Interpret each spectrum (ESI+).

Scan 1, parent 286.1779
82.0615=105
83.0245=105 C3H3N2O+
84.0798=170 C5H10N+
86.0964=357 C5H12N+
100.0756=160 C5H10NO+
110.0704=160 C5H8N3+
116.0712=741 C5H10NO2+
127.0885=557 C6H11N2O+
129.1035=175 C6H13N2O+
139.0900=124
141.0628=126
143.1165=280
147.1122=112 C6H15N2O2+
155.0802=566
171.1171=139
184.0784=122
191.1199=114 C11H15N2O+ loss of C2H9NO3
202.0814=105
222.1237=102 C11H16N3O2+ loss of C2H8O2
225.1209=168
229.1562=258 C11H21N2O3+ loss of C2H3NO
230.1542=204
240.1494=148
244.1715=260
269.1534=112 C13H21N2O4+ loss of NH3
271.7415=126
280.1447=100
286.1787=999 precursor
Assignment: C13H24N3O4+; most likely C13H23N3O4 as [M+H]+. No structure assigned. (p = 0.83). RT 127 s.
Candidates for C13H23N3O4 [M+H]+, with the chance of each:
  CC(C)CC(N)C(=O)NCC(=O)N1CCCC1C(=O)O 0.19
  Ile-Gly-Pro, CCC(C)C(N)C(=O)NCC(=O)N1CCCC1C(=O)O 0.11
  Gly-Leu-Pro, CC(C)CC(NC(=O)CN)C(=O)N1CCCC1C(=O)O 0.10
  Gly-Ile-Pro, CCC(C)C(NC(=O)CN)C(=O)N1CCCC1C(=O)O 0.09
  Ala-Val-Pro, CC(N)C(=O)NC(C(=O)N1CCCC1C(=O)O)C(C)C 0.04
  none of these 0.47

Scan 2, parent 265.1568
86.0941=37
96.0796=42
108.0913=32
118.0536=31
120.0424=41
120.0815=999 C8H10N+
121.0856=98
124.0767=45 C7H10NO+
129.1004=36
136.0740=35
147.1122=37
148.0784=43
165.0745=31
166.0485=94
175.1010=35
175.1237=57 C11H15N2+ loss of C3H6O3
182.0913=31
190.0530=44
207.1256=34
208.1401=46
220.1062=43
221.1275=45
233.9916=38
241.1387=32
248.1336=31
253.1217=31
259.0388=46
265.1573=482 precursor
Assignment: C14H21N2O3+; most likely C14H20N2O3 as [M+H]+. No structure assigned. (p = 0.85). RT 129 s.

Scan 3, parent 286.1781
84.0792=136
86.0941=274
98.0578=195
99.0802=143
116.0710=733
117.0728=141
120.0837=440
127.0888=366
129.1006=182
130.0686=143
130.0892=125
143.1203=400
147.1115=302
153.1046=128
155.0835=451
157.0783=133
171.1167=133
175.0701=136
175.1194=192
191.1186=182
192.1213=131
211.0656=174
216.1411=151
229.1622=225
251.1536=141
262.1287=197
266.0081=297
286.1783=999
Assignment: Tentative composition C13H24N3O4+. RT 129 s.

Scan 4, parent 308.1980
84.0442=165 C4H6NO+
86.0959=999 C5H12N+
110.0722=116 C5H8N3+
115.0838=88
116.0695=200
123.0480=100
130.0878=100 C6H12NO2+
136.0777=177 C8H10NO+
137.1092=117 C8H13N2+
158.0951=90
173.1318=194 C13H17+
175.1195=573
176.1214=127
183.1145=325 C9H15N2O2+
185.1680=117
194.1393=126
201.1247=284 C9H17N2O3+
208.0187=116
210.0903=87 C9H12N3O3+ loss of C7H14
215.1407=199 C10H19N2O3+ loss of C6H7N
226.1230=90 C15H16NO+ loss of CH10N2O2
234.1401=134
248.1443=93
257.1567=99
274.1873=285
280.1597=133
300.1686=109
306.1509=292
Assignment: C16H26N3O3+; most likely C16H25N3O3 as [M+H]+. No structure assigned. This scan alone may not settle the call. (p = 0.74). RT 130 s.

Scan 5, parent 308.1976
84.0443=201 C4H6NO+
86.0954=999
102.0575=251
116.0705=240 C5H10NO2+
120.0796=115
136.0779=102 C8H10NO+
137.1116=91
138.1028=84 C7H12N3+
155.1211=78
173.0686=78
173.1307=152 C8H17N2O2+
175.1197=978
183.1152=312 C9H15N2O2+
184.1196=155
187.1440=110 C9H19N2O2+
194.1431=169
201.1246=232 C9H17N2O3+
215.1458=97 C15H19O+ loss of CH7N3O2
227.1839=87
232.1375=87
233.0699=79
258.1693=97
265.2538=81
272.1702=289
274.1907=546
280.1625=91
291.1856=110
297.1700=104
Assignment: Tentative composition C16H26N3O3+. (p = 0.74). RT 128 s.

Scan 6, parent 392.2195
84.0800=71 C5H10N+
86.0947=56
114.0926=109 C6H12NO+
115.0943=44
116.0702=259 C5H10NO2+
117.0760=52
119.0504=47 C8H7O+
120.0830=152
128.0723=40 C6H10NO2+
129.1036=47 C6H13N2O+
136.0764=600 C8H10NO+
147.0468=124
147.0807=40 C10H11O+
232.1351=111 C14H18NO2+
235.1112=49 C17H15O+
240.0775=38
244.1666=44 C11H22N3O3+
249.1622=155 C14H21N2O2+
250.1622=107 C18H20N+
260.1297=485 C15H18NO3+
277.1551=520 C15H21N2O3+
278.1644=74
279.1323=63
355.1866=67
373.1932=47
389.6911=43
390.2000=125
392.2192=999 precursor
Assignment: Tentatively Leu-Tyr-Pro, CC(C)CC(N)C(=O)NC(Cc1ccc(O)cc1)C(=O)N1CCCC1C(=O)O or a related isomer (C20H29N3O5, [M+H]+). Class: Carboxylic acids and derivatives. (p = 0.51). RT 131 s.
Candidates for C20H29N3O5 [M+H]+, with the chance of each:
  Leu-Tyr-Pro, CC(C)CC(N)C(=O)NC(Cc1ccc(O)cc1)C(=O)N1CCCC1C(=O)O 0.08
  Ile-Tyr-Pro, CCC(C)C(N)C(=O)NC(Cc1ccc(O)cc1)C(=O)N1CCCC1C(=O)O 0.05
  Tyr-Ile-Pro, CCC(C)C(NC(=O)C(N)Cc1ccc(O)cc1)C(=O)N1CCCC1C(=O)O 0.04
  Tyr-Leu-Pro, CC(C)CC(NC(=O)C(N)Cc1ccc(O)cc1)C(=O)N1CCCC1C(=O)O 0.04
  NCCCCCC(=O)NC(Cc1ccc(O)cc1)C(=O)N1CCCC1C(=O)O (in silico) 0.03
  none of these 0.76

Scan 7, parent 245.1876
86.0957=747 C5H12N+
87.0992=40
110.0731=33
114.0888=45
130.0877=23
132.1027=110 C6H14NO2+
147.1135=36 C6H15N2O2+ loss of C6H10O
175.1206=23
199.1842=55
201.1072=34
227.1788=25
245.1882=999 precursor
Assignment: C12H25N2O3+; most likely C12H24N2O3 as [M+H]+. No structure assigned. This scan alone may not settle the call. (p = 0.84). RT 132 s.
Candidates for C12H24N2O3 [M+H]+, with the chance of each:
  Leucylleucine, CC(C)CC(N)C(=O)NC(CC(C)C)C(=O)O 0.15
  H-Leu-Ile-OH, CCC(C)C(NC(=O)C(N)CC(C)C)C(=O)O 0.05
  none of these 0.80

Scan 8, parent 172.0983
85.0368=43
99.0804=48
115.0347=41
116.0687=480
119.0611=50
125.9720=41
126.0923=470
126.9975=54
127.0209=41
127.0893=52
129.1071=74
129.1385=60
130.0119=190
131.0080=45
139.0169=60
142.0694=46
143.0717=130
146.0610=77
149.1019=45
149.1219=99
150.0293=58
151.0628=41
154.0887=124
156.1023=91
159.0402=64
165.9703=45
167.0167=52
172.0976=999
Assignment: C8H14NO3+; most likely C8H13NO3 as [M+H]+. No structure assigned. RT 127 s.

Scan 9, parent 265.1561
83.0847=59 C6H11+
84.0447=84 C4H6NO+
84.0788=47
86.0957=81 C5H12N+
110.0692=45
120.0805=999 C8H10N+
121.0887=135
123.0559=55 C6H7N2O+
124.0752=84 C7H10NO+
129.1010=119
132.1027=49 C6H14NO2+
143.1191=44 C7H15N2O+
152.0692=41
152.1103=46
166.0482=243
171.0875=55
187.1146=41
197.0215=54
197.1108=43
219.1454=110
222.1623=48
246.1159=51
248.1283=145 C14H18NO3+ loss of NH3
249.1375=85
253.1316=43
259.0449=51
263.1351=56
265.1568=315 precursor
Assignment: C14H21N2O3+; most likely C14H20N2O3 as [M+H]+. No structure assigned. Class: Carboxylic acids and derivatives. (p = 0.86). RT 131 s.
Candidates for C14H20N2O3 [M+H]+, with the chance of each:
  Phenylalanylvaline, CC(C)C(NC(=O)C(N)Cc1ccccc1)C(=O)O 0.20
  none of these 0.80

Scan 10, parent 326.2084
84.0805=164 C5H10N+
85.0835=161
86.0962=607 C5H12N+
87.1023=275
110.0723=215 C5H8N3+
116.0707=835 C5H10NO2+
117.0732=181
132.0617=154
136.0745=389
166.1222=355 C10H16NO+
181.1016=188 C14H13+
183.1485=640 C10H19N2O+
185.1697=168
195.1146=332 C10H15N2O2+
201.1277=261 C14H17O+
211.1437=999 C11H19N2O2+
212.1438=399 C15H18N+
213.1245=315 C10H17N2O3+
213.1613=248 C11H21N2O2+
229.1582=519
241.1186=463 C11H17N2O4+ loss of C5H11N
253.1317=184
282.1882=298
309.0181=329
324.1601=459
324.2030=158
324.6843=449
326.2108=852 precursor
Assignment: C16H28N3O4+; most likely C16H27N3O4 as [M+H]+. No structure assigned. This scan alone may not settle the call. (p = 0.93). RT 131 s.
Candidates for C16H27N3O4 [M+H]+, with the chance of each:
  Pro-Pro-Ile, CCC(C)C(NC(=O)C1CCCN1C(=O)C1CCCN1)C(=O)O 0.08
  Pro-Ile-Pro, CCC(C)C(NC(=O)C1CCCN1)C(=O)N1CCCC1C(=O)O 0.03
  none of these 0.89

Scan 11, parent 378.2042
86.0965=23
100.0755=38 C5H10NO+
116.0710=317 C5H10NO2+
117.0735=24
119.0485=70
136.0768=608 C8H10NO+
137.0804=30
147.0448=43 C9H7O2+
216.0945=23
217.1339=69 C13H17N2O+
218.1205=55 C13H16NO2+
235.1464=37 C13H19N2O2+
245.1317=23
246.1125=83 C14H16NO3+
263.1408=628 C14H19N2O3+
264.1428=129
279.1361=380 C14H19N2O4+ loss of C5H9NO
280.1411=41
358.1478=26
361.1771=60 C19H25N2O5+ loss of NH3
376.1557=32
376.2001=28
378.2042=999 precursor
Assignment: Tentatively Val-Tyr-Pro, CC(C)C(N)C(=O)NC(Cc1ccc(O)cc1)C(=O)N1CCCC1C(=O)O or a related isomer (C19H27N3O5, [M+H]+). (p = 0.52). RT 127 s.
Candidates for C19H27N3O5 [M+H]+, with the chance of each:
  Val-Tyr-Pro, CC(C)C(N)C(=O)NC(Cc1ccc(O)cc1)C(=O)N1CCCC1C(=O)O 0.13
  NCCCCC(=O)NC(Cc1ccc(O)cc1)C(=O)N1CCCC1C(=O)O (in silico) 0.11
  Tyr-Val-Pro, CC(C)C(NC(=O)C(N)Cc1ccc(O)cc1)C(=O)N1CCCC1C(=O)O 0.07
  none of these 0.69

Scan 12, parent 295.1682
84.0430=71
84.0788=55
86.0949=217
91.0540=49 C7H7+
120.0817=450 C8H10N+
121.0826=39
129.1030=39
130.0473=46
131.0513=61 C9H7O+
132.1099=42
136.0770=999 C8H10NO+
137.0812=119
147.1147=43 C6H15N2O2+
149.0590=49
150.0788=106
166.0870=375 C9H12NO2+
167.0907=75
183.1176=41 C14H15+
186.0934=60 C12H12NO+
201.1260=55 C9H17N2O3+ loss of C6H6O
208.0641=37
232.0996=107 C13H14NO3+ loss of C2H9NO
239.1196=41
249.1603=90 C14H21N2O2+ loss of CH2O2
277.1205=33
287.6823=53
293.1939=40
295.1673=531 precursor
Assignment: Likely H-Tyr-Leu-OH, CC(C)CC(NC(=O)C(N)Cc1ccc(O)cc1)C(=O)O or a close isomer (C15H22N2O4, [M+H]+). (p = 0.82). RT 127 s.
Candidates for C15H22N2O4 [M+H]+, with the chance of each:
  H-Tyr-Ile-OH, CCC(C)C(NC(=O)C(N)Cc1ccc(O)cc1)C(=O)O 0.14
  H-Tyr-Leu-OH, CC(C)CC(NC(=O)C(N)Cc1ccc(O)cc1)C(=O)O 0.13
  none of these 0.73

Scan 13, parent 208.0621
84.0469=51
84.0809=41
86.0956=40
97.0643=48
101.1073=44
117.1047=40
118.0446=43
120.0797=52
129.1064=90
134.0609=49 C8H8NO+ loss of C2H2O3
136.0758=39
143.9963=51
144.0429=72
145.0268=49
147.0585=138
151.0844=39
158.1027=52
160.0395=67 C9H6NO2+ loss of CH4O2
162.0560=999 C9H8NO2+ loss of CH2O2
163.0583=59
175.1250=65
184.1671=45
187.1048=52
195.0676=48
200.0605=52
200.1094=52
201.1359=49
208.0609=777 precursor
Assignment: Tentative composition C10H10NO4+. (p = 0.57). RT 130 s.

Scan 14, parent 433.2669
86.0944=175
116.0703=84 C5H10NO2+
129.1059=92
130.0898=108
142.1207=77
175.1064=98
187.1477=214 C14H19+
189.1261=112 C8H17N2O3+
197.1302=103 C10H17N2O2+
201.1266=180
203.1017=125
215.1390=387 C10H19N2O3+
217.1183=222 C9H17N2O4+
219.1357=600 C9H19N2O4+
220.1385=98
229.1522=84
258.1481=123
284.1621=137 C13H22N3O4+
290.1487=99
298.1736=231
316.1895=159 C14H26N3O5+
317.1906=92 C18H25N2O3+
320.1894=137 C18H26NO4+
397.2456=375 C19H33N4O5+ loss of 2 H2O
413.2576=74
415.2522=192
431.2513=469
433.2654=999 precursor
Assignment: Tentative composition C19H37N4O7+. (p = 0.59). RT 132 s.

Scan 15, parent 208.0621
86.0955=58
110.0701=58
112.0903=45
113.1198=33
116.0765=39
123.9466=34
126.0361=51
133.0158=36
133.0973=34
136.0767=36
149.0629=39
157.1314=49
162.0221=34
162.0560=999 C9H8NO2+ loss of CH2O2
163.0625=145
163.0864=63
167.1150=37
168.0844=43
183.0598=37
185.0246=36
185.1146=38
186.0361=65
187.0048=46
188.0860=37
191.0657=42
198.1108=53
200.1447=61
208.0631=918 precursor
Assignment: C10H10NO4+; most likely C10H9NO4 as [M+H]+. No structure assigned. This scan alone may not settle the call. (p = 0.91). RT 129 s.
Candidates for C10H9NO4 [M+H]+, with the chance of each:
  2-(6-hydroxy-2-oxo-1,3-dihydroindol-3-yl)acetic acid, O=C(O)CC1C(=O)Nc2cc(O)ccc21 0.07
  2-(7-hydroxy-2-oxo-1,3-dihydroindol-3-yl)acetic acid, O=C(O)CC1C(=O)Nc2c(O)cccc21 0.06
  2-(5-hydroxy-2-oxo-1,3-dihydroindol-3-yl)acetic acid, O=C(O)CC1C(=O)Nc2ccc(O)cc21 (in silico) 0.04
  none of these 0.83

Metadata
Organism: Mus musculus
MS platform: maXis
Preparation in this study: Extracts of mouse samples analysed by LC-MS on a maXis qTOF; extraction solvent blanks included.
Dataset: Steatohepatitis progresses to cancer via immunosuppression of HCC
Tags: HCC, NAFLD, NASH
